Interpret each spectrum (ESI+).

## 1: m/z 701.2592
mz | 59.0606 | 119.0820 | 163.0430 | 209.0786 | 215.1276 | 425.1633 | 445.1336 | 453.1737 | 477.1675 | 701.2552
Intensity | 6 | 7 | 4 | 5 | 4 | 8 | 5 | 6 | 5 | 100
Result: Ion C37H42NaO12+, likely [M+Na]+ of C37H42O12; structure open. Another ion of the same compound would help confirm this. RT = 1013 s.
Fragment ions: 215.1276 C11H19O4+; 445.1336 C19H25O12+; 701.2552 C37H42NaO12+ precursor

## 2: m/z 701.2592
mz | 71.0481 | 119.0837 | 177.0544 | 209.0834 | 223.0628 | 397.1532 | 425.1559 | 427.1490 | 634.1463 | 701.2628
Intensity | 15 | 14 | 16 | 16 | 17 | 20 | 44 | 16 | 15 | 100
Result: Tentative formulas, best first: C34H39F2N4O10+ (score 0.81, explains 95%). Top candidate: [M+H]+ of C34H38F2N4O10. Under C34H39F2N4O10+: assigned ions: 119.0837 C9H11+, 71.0481 C4H7O+. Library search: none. RT = 1013 s

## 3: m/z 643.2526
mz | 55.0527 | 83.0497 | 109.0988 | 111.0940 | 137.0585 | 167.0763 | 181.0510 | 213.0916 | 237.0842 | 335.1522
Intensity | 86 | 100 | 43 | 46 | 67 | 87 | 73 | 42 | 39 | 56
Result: Fragments with one fitting formula: 83.0497 C5H7O+, 55.0527 C4H7+. No confident formula. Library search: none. RT = 1015 s

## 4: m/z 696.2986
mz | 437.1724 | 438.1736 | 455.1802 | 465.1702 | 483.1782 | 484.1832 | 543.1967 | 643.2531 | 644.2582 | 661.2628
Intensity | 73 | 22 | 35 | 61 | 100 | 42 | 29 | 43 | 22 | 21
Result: Ion formula C37H46NO12+; adduct and structure open. Likely class: Prenol lipids. RT = 1015 s.
Fragment ions: 455.1802 C29H27O5+; 465.1702 C23H29O10+; 643.2531 C37H39O10+ loss of 2 H2O + NH3; 644.2582 C37H40O10+•; 661.2628 C37H41O11+ loss of H2O + NH3

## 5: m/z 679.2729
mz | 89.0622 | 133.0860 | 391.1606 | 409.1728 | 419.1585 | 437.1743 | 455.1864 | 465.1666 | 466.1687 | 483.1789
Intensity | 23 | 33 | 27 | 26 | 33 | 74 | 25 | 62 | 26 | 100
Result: Ion C37H43O12+, likely [M+H]+ of C37H42O12; structure open. Likely class: Prenol lipids. This scan alone may not settle the call. RT = 1017 s.
Fragment ions: 133.0860 C6H13O3+; 391.1606 C17H27O10+; 437.1743 C29H25O4+; 483.1789 C30H27O6+

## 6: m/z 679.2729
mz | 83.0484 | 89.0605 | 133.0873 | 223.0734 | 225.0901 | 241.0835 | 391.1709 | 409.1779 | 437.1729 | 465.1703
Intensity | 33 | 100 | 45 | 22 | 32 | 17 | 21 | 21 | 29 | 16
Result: Ion formula probably C37H43O12+. RT = 1017 s.
Fragment ions: 83.0484 C5H7O+; 89.0605 C4H9O2+; 223.0734 C15H11O2+; 241.0835 C15H13O3+; 391.1709 C21H27O7+; 409.1779 C28H25O3+; 437.1729 C29H25O4+; 465.1703 C23H29O10+
Possible structures for C37H42O12 [M+H]+ (probability): 38% Sarcandrolide D, CC=C(C)C(=O)OCC1(O)C2CC2C2(C)C3CC4(O)C5=C(C6=C(C)C(=O)OC6(O)C(O)C5(C)C5CC54)C34OC(=O)C(COC(C)=O)=C4CC12; 62% other

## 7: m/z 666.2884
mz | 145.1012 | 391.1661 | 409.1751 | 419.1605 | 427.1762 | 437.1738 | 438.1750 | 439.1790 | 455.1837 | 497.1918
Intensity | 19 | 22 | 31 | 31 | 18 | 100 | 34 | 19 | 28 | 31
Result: Fragments with one fitting formula: 145.1012 C11H13+. No confident formula. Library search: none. RT = 1020 s

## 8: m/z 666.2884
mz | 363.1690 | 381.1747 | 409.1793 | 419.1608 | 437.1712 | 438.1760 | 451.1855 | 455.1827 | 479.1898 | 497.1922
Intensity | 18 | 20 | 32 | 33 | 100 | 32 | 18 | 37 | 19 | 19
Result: No confident formula. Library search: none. RT = 1022 s

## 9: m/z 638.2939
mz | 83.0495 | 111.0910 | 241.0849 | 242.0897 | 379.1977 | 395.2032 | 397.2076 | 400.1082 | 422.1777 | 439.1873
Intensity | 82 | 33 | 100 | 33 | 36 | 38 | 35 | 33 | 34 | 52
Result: Fragments with one fitting formula: 111.0910 C6H11N2+, 83.0495 C5H7O+. No confident formula. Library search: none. RT = 1023 s

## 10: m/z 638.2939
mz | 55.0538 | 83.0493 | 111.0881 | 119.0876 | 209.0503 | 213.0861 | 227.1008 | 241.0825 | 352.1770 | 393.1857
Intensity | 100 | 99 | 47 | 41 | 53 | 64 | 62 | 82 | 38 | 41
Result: Fragments with one fitting formula: 55.0538 C4H7+. No confident formula. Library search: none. RT = 1023 s

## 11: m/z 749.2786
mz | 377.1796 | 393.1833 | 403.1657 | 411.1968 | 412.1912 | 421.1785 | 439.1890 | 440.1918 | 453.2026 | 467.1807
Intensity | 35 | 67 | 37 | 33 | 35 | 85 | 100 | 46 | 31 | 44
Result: Ion formula probably C40H45O14+. RT = 1030 s.
Fragment ions: 377.1796 C17H29O9+; 393.1833 C28H25O2+; 403.1657 C29H23O2+; 411.1968 C21H31O8+; 421.1785 C29H25O3+; 439.1890 C29H27O4+; 453.2026 C30H29O4+; 467.1807 C30H27O5+
Possible structures for C40H44O14 [M+H]+ (probability): 17% shizukaol H, COC(=O)C(C)=C1C(=O)C(O)C2(C)C3=C(CC4C5(OC(=O)C6=C5CC5C(O)(COC(=O)C=C(C)COC(=O)C(O)CC(=O)OC6)C6CC6C54C)C13)C1CC12; 12% COC(=O)C(C)=C1C(=O)C(O)C2(C)C3=C(CC4C5(OC(=O)C6=C5CC5C(O)(COC(=O)C(C)=CCOC(=O)C(O)CC(=O)OC6)C6CC6C54C)C13)C1CC12; 11% COC(=O)C(C)=C1C(=O)C(O)C2(C)C3=C(CC4C5(OC(=O)C6=C5CC5C(CO)(OC(=O)C(C)=CCOC(=O)C(O)CC(=O)OC6)C6CC6C54C)C13)C1CC12; 60% other

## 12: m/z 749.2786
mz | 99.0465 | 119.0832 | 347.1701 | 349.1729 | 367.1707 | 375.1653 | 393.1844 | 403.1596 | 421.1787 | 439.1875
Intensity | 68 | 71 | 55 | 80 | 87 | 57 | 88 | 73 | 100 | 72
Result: Ion formula probably C40H45O14+. RT = 1031 s.
Fragment ions: 347.1701 C16H27O8+; 367.1707 C19H27O7+; 375.1653 C17H27O9+; 393.1844 C28H25O2+; 403.1596 C18H27O10+; 421.1787 C29H25O3+; 439.1875 C29H27O4+
Possible structures for C40H44O14 [M+H]+ (probability): 19% shizukaol H, COC(=O)C(C)=C1C(=O)C(O)C2(C)C3=C(CC4C5(OC(=O)C6=C5CC5C(O)(COC(=O)C=C(C)COC(=O)C(O)CC(=O)OC6)C6CC6C54C)C13)C1CC12; 15% COC(=O)C(C)=C1C(=O)C(O)C2(C)C3=C(CC4C5(OC(=O)C6=C5CC5C(O)(COC(=O)C(C)=CCOC(=O)C(O)CC(=O)OC6)C6CC6C54C)C13)C1CC12; 8% COC(=O)C(C)=C1C(=O)C(O)C2(C)C3=C(CC4C5(OC(=O)C6=C5CC5C(CO)(OC(=O)C(C)=CCOC(=O)C(O)CC(=O)OC6)C6CC6C54C)C13)C1CC12; 3% COC(=O)C(C)=C1C(=O)C(O)C2(C)C3=C(CC4C5(OC(=O)C6=C5CC5C(O)(COC(=O)C(C)=CCOC(=O)CC(O)C(=O)OC6)C6CC6C54C)C13)C1CC12; 55% other

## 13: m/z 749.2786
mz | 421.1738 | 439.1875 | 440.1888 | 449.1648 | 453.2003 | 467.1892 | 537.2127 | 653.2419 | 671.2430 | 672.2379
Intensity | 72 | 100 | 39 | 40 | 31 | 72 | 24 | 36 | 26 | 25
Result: Ion formula probably C40H45O14+. Likely class: Prenol lipids. RT = 1032 s.
Fragment ions: 439.1875 C29H27O4+; 449.1648 C19H29O12+; 453.2003 C30H29O4+; 467.1892 C23H31O10+; 671.2430 C38H39O11+ loss of C2H6O3; 672.2379 C34H40O14+•
Possible structures for C40H44O14 [M+H]+ (probability): 18% shizukaol H, COC(=O)C(C)=C1C(=O)C(O)C2(C)C3=C(CC4C5(OC(=O)C6=C5CC5C(O)(COC(=O)C=C(C)COC(=O)C(O)CC(=O)OC6)C6CC6C54C)C13)C1CC12; 12% COC1=C2C(=O)C3(C)C4CC4C4=CC5C6(OC(=O)C7=C6CC6C(O)(COC(=O)C(C)CCOC(=O)CCC(=O)OC7)C7CC7C65C)C(C43O)C23OOC13C; 12% COC(=O)C(C)=C1C(=O)C(O)C2(C)C3=C(CC4C5(OC(=O)C6=C5CC5C(O)(COC(=O)C(C)=CCOC(=O)C(O)CC(=O)OC6)C6CC6C54C)C13)C1CC12; 5% COC(=O)C(C)=C1C(=O)C(O)C2(C)C3=C(CC4C5(OC(=O)C6=C5CC5C(CO)(OC(=O)C(C)=CCOC(=O)C(O)CC(=O)OC6)C6CC6C54C)C13)C1CC12; 53% other

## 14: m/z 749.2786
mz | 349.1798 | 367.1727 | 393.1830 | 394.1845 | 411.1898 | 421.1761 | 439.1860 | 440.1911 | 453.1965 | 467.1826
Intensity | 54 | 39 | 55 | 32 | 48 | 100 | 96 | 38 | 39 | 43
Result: Ion formula probably C40H45O14+. RT = 1032 s.
Fragment ions: 349.1798 C23H25O3+; 367.1727 C19H27O7+; 393.1830 C28H25O2+; 421.1761 C29H25O3+; 439.1860 C29H27O4+; 453.1965 C19H33O12+; 467.1826 C30H27O5+
Possible structures for C40H44O14 [M+H]+ (probability): 18% shizukaol H, COC(=O)C(C)=C1C(=O)C(O)C2(C)C3=C(CC4C5(OC(=O)C6=C5CC5C(O)(COC(=O)C=C(C)COC(=O)C(O)CC(=O)OC6)C6CC6C54C)C13)C1CC12; 13% COC(=O)C(C)=C1C(=O)C(O)C2(C)C3=C(CC4C5(OC(=O)C6=C5CC5C(CO)(OC(=O)C(C)=CCOC(=O)C(O)CC(=O)OC6)C6CC6C54C)C13)C1CC12; 12% COC(=O)C(C)=C1C(=O)C(O)C2(C)C3=C(CC4C5(OC(=O)C6=C5CC5C(O)(COC(=O)C(C)=CCOC(=O)C(O)CC(=O)OC6)C6CC6C54C)C13)C1CC12; 57% other

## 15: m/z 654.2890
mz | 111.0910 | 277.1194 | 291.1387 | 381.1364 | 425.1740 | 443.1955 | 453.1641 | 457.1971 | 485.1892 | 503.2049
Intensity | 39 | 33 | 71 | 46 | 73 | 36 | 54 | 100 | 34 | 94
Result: Ion formula probably C35H44NO11+. RT = 1039 s.
Fragment ions: 277.1194 C19H17O2+; 291.1387 C20H19O2+; 381.1364 C15H25O11+; 443.1955 C32H27O2+; 453.1641 C21H27NO10+•; 457.1971 C29H29O5+; 485.1892 C22H31NO11+•; 503.2049 C30H31O7+

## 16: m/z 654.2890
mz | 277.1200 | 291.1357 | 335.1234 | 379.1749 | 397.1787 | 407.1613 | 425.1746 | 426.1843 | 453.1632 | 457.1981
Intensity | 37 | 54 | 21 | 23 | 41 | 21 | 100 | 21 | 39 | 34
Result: Ion formula probably C35H44NO11+. RT = 1039 s.
Fragment ions: 277.1200 C19H17O2+; 291.1357 C20H19O2+; 379.1749 C20H27O7+; 397.1787 C27H25O3+; 426.1843 C21H30O9+•; 453.1632 C21H27NO10+•; 457.1981 C29H29O5+

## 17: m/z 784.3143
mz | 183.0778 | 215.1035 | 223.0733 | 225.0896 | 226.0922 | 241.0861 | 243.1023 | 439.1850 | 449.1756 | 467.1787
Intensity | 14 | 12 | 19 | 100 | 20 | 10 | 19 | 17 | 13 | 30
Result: Ion formula C40H50NO15+; adduct and structure open. This scan alone may not settle the call. RT = 1045 s.
Fragment ions: 223.0733 C15H11O2+; 241.0861 C15H13O3+; 439.1850 C29H27O4+; 449.1756 C23H29O9+

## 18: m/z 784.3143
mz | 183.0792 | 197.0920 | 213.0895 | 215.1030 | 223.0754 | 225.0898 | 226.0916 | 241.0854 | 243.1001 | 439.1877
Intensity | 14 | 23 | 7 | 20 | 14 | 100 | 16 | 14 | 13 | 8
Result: Ion C40H50NO15+, likely [M+NH4]+ of C40H46O15; structure open. This scan alone may not settle the call. RT = 1045 s.
Fragment ions: 183.0792 C13H11O+; 213.0895 C14H13O2+; 223.0754 C15H11O2+; 241.0854 C15H13O3+; 243.1001 C15H15O3+; 439.1877 C29H27O4+

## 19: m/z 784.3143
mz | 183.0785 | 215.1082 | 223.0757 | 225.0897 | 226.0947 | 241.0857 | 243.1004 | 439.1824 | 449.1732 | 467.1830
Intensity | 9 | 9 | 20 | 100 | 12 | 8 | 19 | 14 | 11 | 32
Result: Ion C40H50NO15+, likely [M+NH4]+ of C40H46O15; structure open. This scan alone may not settle the call. RT = 1047 s.
Fragment ions: 183.0785 C13H11O+; 223.0757 C15H11O2+; 241.0857 C15H13O3+; 243.1004 C15H15O3+; 439.1824 C21H29NO9+•; 467.1830 C30H27O5+

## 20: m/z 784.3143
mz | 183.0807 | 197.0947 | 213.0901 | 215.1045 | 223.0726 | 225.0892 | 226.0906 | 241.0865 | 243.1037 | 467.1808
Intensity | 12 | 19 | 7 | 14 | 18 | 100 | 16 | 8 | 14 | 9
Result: Ion C40H50NO15+, likely [M+NH4]+ of C40H46O15; structure open. This scan alone may not settle the call. RT = 1047 s.
Fragment ions: 183.0807 C13H11O+; 197.0947 C14H13O+; 213.0901 C14H13O2+; 215.1045 C14H15O2+; 223.0726 C15H11O2+; 241.0865 C15H13O3+; 243.1037 C18H13N+•; 467.1808 C30H27O5+

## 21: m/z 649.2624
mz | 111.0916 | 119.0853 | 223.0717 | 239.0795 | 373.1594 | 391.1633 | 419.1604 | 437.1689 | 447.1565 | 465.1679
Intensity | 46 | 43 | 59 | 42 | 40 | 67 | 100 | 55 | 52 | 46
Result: Fragments with one fitting formula: 119.0853 C9H11+, 111.0916 C6H11N2+. No confident formula. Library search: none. RT = 1048 s

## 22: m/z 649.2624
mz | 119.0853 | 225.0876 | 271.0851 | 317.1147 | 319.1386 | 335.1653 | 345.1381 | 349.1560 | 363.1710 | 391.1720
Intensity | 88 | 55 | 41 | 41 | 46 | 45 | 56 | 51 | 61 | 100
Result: Fragments with one fitting formula: 119.0853 C9H11+. Tentative formulas, best first: C40H38N2NaO5+ (score 0.10, explains 100%). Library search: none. RT = 1048 s

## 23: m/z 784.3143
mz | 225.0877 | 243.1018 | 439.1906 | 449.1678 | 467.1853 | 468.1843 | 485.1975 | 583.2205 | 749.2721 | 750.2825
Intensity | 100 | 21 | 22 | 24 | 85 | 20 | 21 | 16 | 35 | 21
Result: Ion formula C40H50NO15+; adduct and structure open. Likely class: Prenol lipids. RT = 1049 s.
Fragment ions: 243.1018 C15H15O3+; 449.1678 C22H27NO9+•; 468.1843 C22H30NO10+; 485.1975 C23H33O11+; 583.2205 C27H37NO13+•; 749.2721 C40H45O14+ loss of H2O + NH3; 750.2825 C40H46O14+•

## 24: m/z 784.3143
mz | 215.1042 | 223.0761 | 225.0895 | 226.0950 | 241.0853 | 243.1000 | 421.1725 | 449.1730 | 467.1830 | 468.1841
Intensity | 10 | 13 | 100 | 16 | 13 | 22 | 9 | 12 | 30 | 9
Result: Ion C40H50NO15+, likely [M+NH4]+ of C40H46O15; structure open. This scan alone may not settle the call. RT = 1050 s.
Fragment ions: 215.1042 C14H15O2+; 241.0853 C15H13O3+; 243.1000 C15H15O3+; 467.1830 C30H27O5+

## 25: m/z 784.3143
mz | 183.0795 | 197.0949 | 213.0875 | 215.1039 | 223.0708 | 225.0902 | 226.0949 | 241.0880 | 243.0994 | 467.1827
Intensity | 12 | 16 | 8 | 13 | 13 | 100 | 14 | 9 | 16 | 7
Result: Ion C40H50NO15+, likely [M+NH4]+ of C40H46O15; structure open. This scan alone may not settle the call. RT = 1050 s.
Fragment ions: 183.0795 C13H11O+; 197.0949 C14H13O+; 215.1039 C14H15O2+; 243.0994 C15H15O3+; 467.1827 C30H27O5+

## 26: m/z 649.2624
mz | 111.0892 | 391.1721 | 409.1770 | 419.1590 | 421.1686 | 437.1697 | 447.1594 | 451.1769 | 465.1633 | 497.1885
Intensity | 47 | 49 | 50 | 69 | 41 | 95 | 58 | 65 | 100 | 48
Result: Tentative formulas, best first: C40H38N2NaO5+ (score 0.11, explains 100%). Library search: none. RT = 1050 s

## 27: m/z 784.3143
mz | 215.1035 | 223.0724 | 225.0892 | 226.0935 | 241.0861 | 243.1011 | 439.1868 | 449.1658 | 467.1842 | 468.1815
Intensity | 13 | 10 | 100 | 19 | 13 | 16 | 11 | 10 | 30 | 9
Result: Ion C40H50NO15+, likely [M+NH4]+ of C40H46O15; structure open. This scan alone may not settle the call. RT = 1052 s.
Fragment ions: 241.0861 C15H13O3+; 243.1011 C15H15O3+; 439.1868 C29H27O4+; 467.1842 C30H27O5+

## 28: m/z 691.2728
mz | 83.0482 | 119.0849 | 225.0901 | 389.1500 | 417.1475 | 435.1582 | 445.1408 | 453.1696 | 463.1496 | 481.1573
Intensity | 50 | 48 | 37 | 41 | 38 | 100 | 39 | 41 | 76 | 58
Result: Ion formula probably C38H43O12+. RT = 1056 s.
Fragment ions: 83.0482 C5H7O+; 119.0849 C9H11+; 389.1500 C28H21O2+; 435.1582 C29H23O4+; 453.1696 C29H25O5+

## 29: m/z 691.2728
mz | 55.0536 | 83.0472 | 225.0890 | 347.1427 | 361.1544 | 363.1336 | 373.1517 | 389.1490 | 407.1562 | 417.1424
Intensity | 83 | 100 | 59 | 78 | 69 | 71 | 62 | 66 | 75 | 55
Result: Fragments with one fitting formula: 55.0536 C4H7+. No confident formula. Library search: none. RT = 1056 s

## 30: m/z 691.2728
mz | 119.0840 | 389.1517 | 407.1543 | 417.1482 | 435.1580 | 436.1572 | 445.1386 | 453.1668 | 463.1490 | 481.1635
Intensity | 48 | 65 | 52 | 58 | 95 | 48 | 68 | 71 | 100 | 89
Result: Ion formula probably C38H43O12+. RT = 1057 s.
Fragment ions: 119.0840 C9H11+; 389.1517 C28H21O2+; 407.1543 C17H27O11+; 435.1580 C29H23O4+; 436.1572 C18H28O12+•; 453.1668 C29H25O5+; 481.1635 C30H25O6+

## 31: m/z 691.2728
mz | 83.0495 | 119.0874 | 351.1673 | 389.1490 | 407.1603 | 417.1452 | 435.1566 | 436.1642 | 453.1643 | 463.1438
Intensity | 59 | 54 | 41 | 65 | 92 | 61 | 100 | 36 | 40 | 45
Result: Fragments with one fitting formula: 83.0495 C5H7O+. No confident formula. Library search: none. RT = 1058 s

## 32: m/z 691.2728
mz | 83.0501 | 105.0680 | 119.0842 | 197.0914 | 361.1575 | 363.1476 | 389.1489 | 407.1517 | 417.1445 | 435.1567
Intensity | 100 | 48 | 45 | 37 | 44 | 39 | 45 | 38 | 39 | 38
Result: No confident formula. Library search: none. RT = 1058 s

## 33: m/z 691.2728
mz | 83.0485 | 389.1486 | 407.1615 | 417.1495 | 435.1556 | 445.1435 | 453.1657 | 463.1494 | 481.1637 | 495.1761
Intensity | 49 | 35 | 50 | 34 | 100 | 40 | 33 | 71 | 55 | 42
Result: Ion formula probably C38H43O12+. RT = 1059 s.
Fragment ions: 83.0485 C5H7O+; 389.1486 C28H21O2+; 407.1615 C28H23O3+; 417.1495 C22H25O8+; 435.1556 C29H23O4+; 453.1657 C29H25O5+; 481.1637 C30H25O6+; 495.1761 C31H27O6+

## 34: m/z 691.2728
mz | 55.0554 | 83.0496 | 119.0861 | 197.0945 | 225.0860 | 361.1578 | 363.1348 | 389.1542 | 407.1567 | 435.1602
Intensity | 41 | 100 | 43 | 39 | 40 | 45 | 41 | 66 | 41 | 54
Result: Fragments with one fitting formula: 119.0861 C9H11+, 83.0496 C5H7O+. No confident formula. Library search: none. RT = 1060 s

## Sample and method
Organism or sample type: Sarcandra hainanensis
MS platform: 6520B Q-TOF LC/MS
Preparation in this study: Plant extract analysed by UPLC-MS/MS on an Agilent 6520B Q-TOF in positive mode, with separate acquisitions for precursor ranges 200-400, 400-600 and 600-1000.
Material: plant extract
Project: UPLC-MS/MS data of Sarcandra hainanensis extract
